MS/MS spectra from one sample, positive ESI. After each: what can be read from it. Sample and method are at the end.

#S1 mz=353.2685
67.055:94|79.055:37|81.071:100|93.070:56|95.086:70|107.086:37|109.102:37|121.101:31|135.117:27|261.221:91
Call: Tentatively the lipid MG 18:3 (C21H36O4, [M+H]+). (p = 0.57). CE 27.5.
Assigned peaks: m/z 67.055 C5H7+; m/z 79.055 C6H7+; m/z 81.071 C6H9+; m/z 93.070 C7H9+; m/z 95.086 C7H11+; m/z 107.086 C8H11+; m/z 109.102 C8H13+; m/z 121.101 C9H13+; m/z 135.117 C10H15+; m/z 261.221 C18H29O+

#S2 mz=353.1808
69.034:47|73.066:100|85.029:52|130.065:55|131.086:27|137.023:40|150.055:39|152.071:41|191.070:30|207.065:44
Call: Fragments with one fitting formula: 152.071 C8H10NO2+, 137.023 C7H5O3+, 131.086 C10H11+, 130.065 C9H8N+, 85.029 C4H5O2+. Formula: undetermined. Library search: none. CE 27.5.

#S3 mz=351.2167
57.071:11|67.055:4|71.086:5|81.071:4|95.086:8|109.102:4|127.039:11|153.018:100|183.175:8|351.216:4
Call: Likely 1-(2,4,6-trihydroxyphenyl)tetradecane-1,3-dione, CCCCCCCCCCCC(=O)CC(=O)c1c(O)cc(O)cc1O or a close isomer (C20H30O5, [M+H]+). (p = 0.81). CE 27.5.
Ranked candidates for C20H30O5 [M+H]+: 1-(2,4,6-trihydroxyphenyl)tetradecane-1,3-dione, CCCCCCCCCCCC(=O)CC(=O)c1c(O)cc(O)cc1O, p=0.81; not listed, p=0.19
Assigned peaks: m/z 57.071 C4H9+; m/z 71.086 C5H11+; m/z 95.086 C7H11+; m/z 127.039 C6H7O3+; m/z 153.018 C7H5O4+; m/z 183.175 C12H23O+; m/z 351.216 precursor

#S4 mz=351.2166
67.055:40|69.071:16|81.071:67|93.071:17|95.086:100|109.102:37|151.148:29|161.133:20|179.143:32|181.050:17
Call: Fragments with one fitting formula: 161.133 C12H17+, 151.148 C11H19+, 109.102 C8H13+, 95.086 C7H11+. Formula: undetermined. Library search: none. CE 27.5.

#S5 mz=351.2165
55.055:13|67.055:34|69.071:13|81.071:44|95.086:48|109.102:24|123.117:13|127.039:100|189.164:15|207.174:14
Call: Likely formula C20H30O5 ([M+H]+, ion C20H31O5+). (p = 0.83). CE 27.5.
Assigned peaks: m/z 55.055 C4H7+; m/z 67.055 C5H7+; m/z 69.071 C5H9+; m/z 81.071 C6H9+; m/z 95.086 C7H11+; m/z 109.102 C8H13+; m/z 123.117 C9H15+; m/z 127.039 C6H7O3+; m/z 189.164 C14H21+; m/z 207.174 C14H23O+

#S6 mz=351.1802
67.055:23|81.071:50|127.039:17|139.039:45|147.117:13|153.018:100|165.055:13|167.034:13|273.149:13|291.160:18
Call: Likely formula C19H26O6 ([M+H]+, ion C19H27O6+). (p = 0.73). CE 27.5.
Assigned peaks: m/z 67.055 C5H7+; m/z 81.071 C6H9+; m/z 127.039 C6H7O3+; m/z 139.039 C7H7O3+; m/z 147.117 C11H15+; m/z 153.018 C7H5O4+; m/z 165.055 C9H9O3+; m/z 167.034 C8H7O4+; m/z 273.149 C17H21O3+; m/z 291.160 C17H23O4+

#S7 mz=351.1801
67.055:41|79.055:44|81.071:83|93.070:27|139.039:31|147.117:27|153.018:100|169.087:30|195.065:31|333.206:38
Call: Tentative composition C19H27O6+. (p = 0.87). CE 27.5.
Assigned peaks: m/z 67.055 C5H7+; m/z 79.055 C6H7+; m/z 81.071 C6H9+; m/z 93.070 C7H9+; m/z 139.039 C7H7O3+; m/z 147.117 C11H15+; m/z 153.018 C7H5O4+; m/z 169.087 C9H13O3+; m/z 195.065 C10H11O4+

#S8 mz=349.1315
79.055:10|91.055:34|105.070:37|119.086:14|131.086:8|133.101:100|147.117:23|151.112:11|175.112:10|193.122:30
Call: Ranked ion formulas (unconfirmed): C15H25O7S+ 0.53; C18H22ClN2O3+ 0.20. The first would be C15H24O7S as [M+H]+. Under C15H25O7S+: peaks explained: 193.122 C12H17O2+, 175.112 C12H15O+, 151.112 C10H15O+, 147.117 C11H15+, 133.101 C10H13+, 131.086 C10H11+, 119.086 C9H11+, 105.070 C8H9+, 91.055 C7H7+, 79.055 C6H7+. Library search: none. CE 27.5.

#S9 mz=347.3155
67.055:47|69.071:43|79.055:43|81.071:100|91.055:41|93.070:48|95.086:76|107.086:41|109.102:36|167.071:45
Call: Likely formula C20H42O4 ([M+H]+, ion C20H43O4+). (p = 0.85). CE 27.5.
Assigned peaks: m/z 67.055 C5H7+; m/z 69.071 C5H9+; m/z 79.055 C6H7+; m/z 81.071 C6H9+; m/z 91.055 C7H7+; m/z 93.070 C7H9+; m/z 95.086 C7H11+; m/z 107.086 C8H11+; m/z 109.102 C8H13+

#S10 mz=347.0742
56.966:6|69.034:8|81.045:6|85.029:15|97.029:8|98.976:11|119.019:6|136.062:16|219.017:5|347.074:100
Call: Fragments with one fitting formula: 136.062 C5H6N5+, 97.029 C5H5O2+, 81.045 C4H5N2+. Formula: undetermined. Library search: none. CE 27.5.

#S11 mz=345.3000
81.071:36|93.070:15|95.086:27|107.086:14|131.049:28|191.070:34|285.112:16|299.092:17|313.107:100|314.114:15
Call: Fragments with one fitting formula: 107.086 C8H11+, 95.086 C7H11+, 93.070 C7H9+. Formula: undetermined. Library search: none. CE 27.5.

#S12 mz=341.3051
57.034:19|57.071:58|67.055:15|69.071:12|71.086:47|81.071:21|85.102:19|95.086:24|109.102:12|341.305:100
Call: Likely the lipid MG 18:0 (C21H42O4, [M+H-H2O]+). (p = 0.81). CE 27.5.
Assigned peaks: m/z 57.034 C3H5O+; m/z 57.071 C4H9+; m/z 67.055 C5H7+; m/z 69.071 C5H9+; m/z 71.086 C5H11+; m/z 81.071 C6H9+; m/z 85.102 C6H13+; m/z 95.086 C7H11+; m/z 109.102 C8H13+; m/z 341.305 precursor

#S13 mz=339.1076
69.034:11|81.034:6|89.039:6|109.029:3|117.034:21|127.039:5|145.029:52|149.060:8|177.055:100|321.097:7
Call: Tentatively HY-N2723, COc1cc(C=CC(=O)OCC2OC(O)C(O)C(O)C2O)ccc1O or a related isomer (C16H20O9, [M+H-H2O]+). Likely class: Cinnamic acids and derivatives. (p = 0.51). CE 27.5.
Ranked candidates for C16H20O9 [M+H-H2O]+: HY-N2723, COc1cc(C=CC(=O)OCC2OC(O)C(O)C(O)C2O)ccc1O, p=0.19; Feruloyl Hexoside, COc1cc(C=CC(=O)OC2OC(CO)C(O)C(O)C2O)ccc1O, p=0.14; not listed, p=0.67
Assigned peaks: m/z 69.034 C4H5O+; m/z 81.034 C5H5O+; m/z 89.039 C7H5+; m/z 117.034 C8H5O+; m/z 127.039 C6H7O3+; m/z 145.029 C9H5O2+; m/z 149.060 C9H9O2+; m/z 177.055 C10H9O3+; m/z 321.097 C16H17O7+

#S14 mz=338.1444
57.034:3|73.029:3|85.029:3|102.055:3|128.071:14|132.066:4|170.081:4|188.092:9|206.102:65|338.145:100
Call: Likely formula C13H23NO9 ([M+H]+, ion C13H24NO9+). (p = 0.84). CE 27.5.
Assigned peaks: m/z 57.034 C3H5O+; m/z 73.029 C3H5O2+; m/z 85.029 C4H5O2+; m/z 102.055 C4H8NO2+; m/z 128.071 C6H10NO2+; m/z 132.066 C5H10NO3+; m/z 170.081 C8H12NO3+; m/z 188.092 C8H14NO4+; m/z 206.102 C8H16NO5+; m/z 338.145 precursor

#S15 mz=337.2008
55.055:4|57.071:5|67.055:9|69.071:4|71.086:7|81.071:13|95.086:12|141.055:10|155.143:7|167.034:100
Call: Likely formula C19H28O5 ([M+H]+, ion C19H29O5+). (p = 0.78). CE 27.5.
Assigned peaks: m/z 57.071 C4H9+; m/z 67.055 C5H7+; m/z 71.086 C5H11+; m/z 81.071 C6H9+; m/z 95.086 C7H11+; m/z 141.055 C7H9O3+; m/z 155.143 C10H19O+; m/z 167.034 C8H7O4+

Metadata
Organism listed for the study: Syzygium hancei
Mass spectrometer: Q Exactive
Project: Reference metabolome of Syzygium hancei, several tissues, redundant spectra removed
